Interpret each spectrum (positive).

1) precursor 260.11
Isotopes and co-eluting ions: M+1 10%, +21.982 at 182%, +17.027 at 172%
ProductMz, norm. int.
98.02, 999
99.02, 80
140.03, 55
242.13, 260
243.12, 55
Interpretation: Tentative composition C11H18NO6+. This ion alone may not settle the call. Retention 1173 s. Collision energy 35.

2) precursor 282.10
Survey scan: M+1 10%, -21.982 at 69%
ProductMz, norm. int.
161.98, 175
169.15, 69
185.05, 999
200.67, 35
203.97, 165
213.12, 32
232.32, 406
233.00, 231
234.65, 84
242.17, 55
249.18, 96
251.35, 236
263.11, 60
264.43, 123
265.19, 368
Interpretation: Tentative composition C11H17NNaO6+. This ion alone may not settle the call. Retention 1176 s. Collision energy 35.

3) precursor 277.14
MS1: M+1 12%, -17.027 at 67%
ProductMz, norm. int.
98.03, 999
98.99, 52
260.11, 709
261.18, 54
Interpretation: The ion is C11H21N2O6+. A better scan would help confirm this. Retention 1177 s. Collision energy 35.

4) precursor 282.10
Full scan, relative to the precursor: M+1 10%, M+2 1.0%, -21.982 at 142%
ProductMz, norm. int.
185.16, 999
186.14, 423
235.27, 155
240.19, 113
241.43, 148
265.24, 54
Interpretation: The ion is C11H17NNaO6+. This ion alone may not settle the call. Retention 1182 s. Collision energy 35.

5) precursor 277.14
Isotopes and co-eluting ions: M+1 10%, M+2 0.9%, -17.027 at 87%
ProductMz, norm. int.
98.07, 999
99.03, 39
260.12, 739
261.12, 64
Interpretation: The ion is C11H21N2O6+. A better scan would help confirm this. Retention 1183 s. Collision energy 35.

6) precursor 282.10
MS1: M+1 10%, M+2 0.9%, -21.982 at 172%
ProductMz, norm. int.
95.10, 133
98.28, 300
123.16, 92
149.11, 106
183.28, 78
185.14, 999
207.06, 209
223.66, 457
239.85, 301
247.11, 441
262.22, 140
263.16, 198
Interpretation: The ion is C11H17NNaO6+. This ion alone may not settle the call. Retention 1187 s. Collision energy 35.

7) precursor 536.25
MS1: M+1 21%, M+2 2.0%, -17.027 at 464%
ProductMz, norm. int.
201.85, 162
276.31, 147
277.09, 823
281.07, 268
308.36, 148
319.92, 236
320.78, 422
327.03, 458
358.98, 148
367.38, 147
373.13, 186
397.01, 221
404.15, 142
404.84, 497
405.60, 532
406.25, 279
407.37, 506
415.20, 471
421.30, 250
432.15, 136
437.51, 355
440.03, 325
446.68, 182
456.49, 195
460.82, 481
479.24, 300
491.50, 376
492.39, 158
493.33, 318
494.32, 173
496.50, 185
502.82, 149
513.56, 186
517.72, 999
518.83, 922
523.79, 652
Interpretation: Tentative composition C27H38NO10+. The call may need more than this one scan. Retention 1192 s. Collision energy 35.

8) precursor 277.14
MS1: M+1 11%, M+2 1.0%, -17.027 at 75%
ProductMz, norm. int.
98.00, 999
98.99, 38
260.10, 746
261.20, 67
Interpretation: The ion is C11H21N2O6+. A better scan would help confirm this. Retention 1193 s. Collision energy 35.

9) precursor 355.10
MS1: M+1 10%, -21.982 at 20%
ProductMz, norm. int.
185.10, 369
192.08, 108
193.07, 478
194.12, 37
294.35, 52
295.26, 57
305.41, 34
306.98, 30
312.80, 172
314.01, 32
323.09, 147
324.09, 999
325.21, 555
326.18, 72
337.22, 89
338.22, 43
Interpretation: Tentative composition C14H20NaO9+. The call may need more than this one scan. Retention 1230 s. Collision energy 35.

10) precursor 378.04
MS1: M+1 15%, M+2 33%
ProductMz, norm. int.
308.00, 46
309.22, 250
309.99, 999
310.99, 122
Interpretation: Tentative composition C15H17Cl3N3O2+. The selected precursor is its M+2 isotope peak. Retention 1241 s. Collision energy 35.

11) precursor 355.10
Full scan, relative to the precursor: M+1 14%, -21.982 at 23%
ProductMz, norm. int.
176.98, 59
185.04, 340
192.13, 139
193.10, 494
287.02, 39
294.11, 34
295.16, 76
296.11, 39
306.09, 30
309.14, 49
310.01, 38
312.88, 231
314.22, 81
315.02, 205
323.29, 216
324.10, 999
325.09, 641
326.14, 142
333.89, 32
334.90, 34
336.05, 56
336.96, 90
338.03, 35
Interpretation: Tentative composition C14H20NaO9+. The call may need more than this one scan. Retention 1242 s. Collision energy 35.

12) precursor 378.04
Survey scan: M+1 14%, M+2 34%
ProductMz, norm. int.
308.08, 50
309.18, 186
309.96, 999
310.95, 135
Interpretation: Tentative composition C15H17Cl3N3O2+. The selected precursor is its M+2 isotope peak. Retention 1247 s. Collision energy 35.

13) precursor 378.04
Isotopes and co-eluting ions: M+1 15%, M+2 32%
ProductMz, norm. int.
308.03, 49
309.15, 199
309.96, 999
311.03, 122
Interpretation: Tentative composition C15H17Cl3N3O2+. The selected precursor is its M+2 isotope peak. Retention 1252 s. Collision energy 35.

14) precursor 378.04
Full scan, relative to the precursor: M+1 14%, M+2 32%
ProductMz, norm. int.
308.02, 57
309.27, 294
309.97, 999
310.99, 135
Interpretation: Tentative composition C15H17Cl3N3O2+. The selected precursor is its M+2 isotope peak. Retention 1258 s. Collision energy 35.

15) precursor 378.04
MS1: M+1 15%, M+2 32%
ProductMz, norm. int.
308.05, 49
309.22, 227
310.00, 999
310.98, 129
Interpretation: Tentative composition C15H17Cl3N3O2+. The selected precursor is its M+2 isotope peak. Retention 1269 s. Collision energy 35.

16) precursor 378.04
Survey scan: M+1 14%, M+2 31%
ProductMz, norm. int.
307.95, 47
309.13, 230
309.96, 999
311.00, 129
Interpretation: Tentative composition C15H17Cl3N3O2+. The selected precursor is its M+2 isotope peak. Retention 1275 s. Collision energy 35.

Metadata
Organism listed for the study: Lotus japonicus
Mass spectrometer: LTQ-FT (Thermo Fisher Scientific)
Sample: organism: Lotus japonicus; tissue: stem; ecotype: B-129
Dataset: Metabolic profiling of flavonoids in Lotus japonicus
